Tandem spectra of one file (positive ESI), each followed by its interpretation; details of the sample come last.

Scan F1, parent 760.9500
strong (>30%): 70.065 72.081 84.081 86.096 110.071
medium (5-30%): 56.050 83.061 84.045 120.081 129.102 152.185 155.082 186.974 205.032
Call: By mass alone: 110.071 C5H8N3+, 86.096 C5H12N+, 72.081 C4H10N+. No confident formula. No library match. Retention time: 304 s.

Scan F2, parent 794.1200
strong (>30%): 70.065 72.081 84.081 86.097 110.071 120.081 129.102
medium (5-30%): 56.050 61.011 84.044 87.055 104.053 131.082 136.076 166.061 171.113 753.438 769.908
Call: By mass alone: 110.071 C5H8N3+, 86.097 C5H12N+, 72.081 C4H10N+. No confident formula. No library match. Retention time: 290 s.

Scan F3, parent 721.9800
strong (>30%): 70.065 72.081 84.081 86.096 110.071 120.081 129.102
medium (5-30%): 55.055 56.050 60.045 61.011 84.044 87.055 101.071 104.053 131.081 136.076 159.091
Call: By mass alone: 110.071 C5H8N3+, 86.096 C5H12N+, 72.081 C4H10N+. No confident formula. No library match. Retention time: 283 s.

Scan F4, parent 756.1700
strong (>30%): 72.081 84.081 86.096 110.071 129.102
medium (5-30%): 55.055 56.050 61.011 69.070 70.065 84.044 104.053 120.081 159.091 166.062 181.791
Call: By mass alone: 110.071 C5H8N3+, 86.096 C5H12N+, 72.081 C4H10N+. No confident formula. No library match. Retention time: 292 s.

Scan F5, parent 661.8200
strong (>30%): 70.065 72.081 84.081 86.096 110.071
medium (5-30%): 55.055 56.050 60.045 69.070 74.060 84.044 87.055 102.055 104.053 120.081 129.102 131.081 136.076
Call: By mass alone: 86.096 C5H12N+, 72.081 C4H10N+, 70.065 C4H8N+. No confident formula. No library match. Retention time: 282 s.

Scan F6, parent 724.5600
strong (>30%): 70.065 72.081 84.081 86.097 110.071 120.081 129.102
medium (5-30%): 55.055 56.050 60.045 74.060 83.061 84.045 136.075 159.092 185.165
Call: By mass alone: 86.097 C5H12N+, 72.081 C4H10N+, 70.065 C4H8N+. No confident formula. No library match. Retention time: 280 s.

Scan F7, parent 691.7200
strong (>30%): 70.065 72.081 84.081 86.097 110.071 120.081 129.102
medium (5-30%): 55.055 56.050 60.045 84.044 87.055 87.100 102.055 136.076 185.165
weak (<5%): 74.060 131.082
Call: By mass alone: 110.071 C5H8N3+, 86.097 C5H12N+, 72.081 C4H10N+. No confident formula. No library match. Retention time: 281 s.

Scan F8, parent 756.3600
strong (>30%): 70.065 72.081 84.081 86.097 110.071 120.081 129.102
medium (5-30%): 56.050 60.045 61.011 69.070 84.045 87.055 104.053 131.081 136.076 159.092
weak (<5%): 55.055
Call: By mass alone: 110.071 C5H8N3+, 86.097 C5H12N+, 72.081 C4H10N+. No confident formula. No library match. Retention time: 282 s.

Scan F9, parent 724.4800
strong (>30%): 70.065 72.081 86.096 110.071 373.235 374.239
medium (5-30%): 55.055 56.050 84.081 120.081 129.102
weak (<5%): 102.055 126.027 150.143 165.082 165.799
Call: By mass alone: 86.096 C5H12N+, 72.081 C4H10N+, 70.065 C4H8N+. No confident formula. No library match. Retention time: 305 s.

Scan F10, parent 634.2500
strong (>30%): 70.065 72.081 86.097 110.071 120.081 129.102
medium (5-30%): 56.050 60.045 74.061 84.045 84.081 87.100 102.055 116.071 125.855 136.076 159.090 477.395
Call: By mass alone: 86.097 C5H12N+, 72.081 C4H10N+, 70.065 C4H8N+. No confident formula. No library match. Retention time: 287 s.

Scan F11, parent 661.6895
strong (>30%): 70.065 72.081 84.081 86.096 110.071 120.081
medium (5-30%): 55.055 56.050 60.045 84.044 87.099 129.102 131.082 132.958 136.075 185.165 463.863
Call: By mass alone: 86.096 C5H12N+, 72.081 C4H10N+, 70.065 C4H8N+. No confident formula. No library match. Retention time: 300 s.

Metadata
Sample origin: Rattus
Instrument: Q Exactive
Study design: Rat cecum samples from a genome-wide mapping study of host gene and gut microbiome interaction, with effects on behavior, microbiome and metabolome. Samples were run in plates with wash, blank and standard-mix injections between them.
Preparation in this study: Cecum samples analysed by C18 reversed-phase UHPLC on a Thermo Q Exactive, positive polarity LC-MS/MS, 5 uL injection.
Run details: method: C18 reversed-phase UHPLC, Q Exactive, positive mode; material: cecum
Title: SEED - Rat Cecum
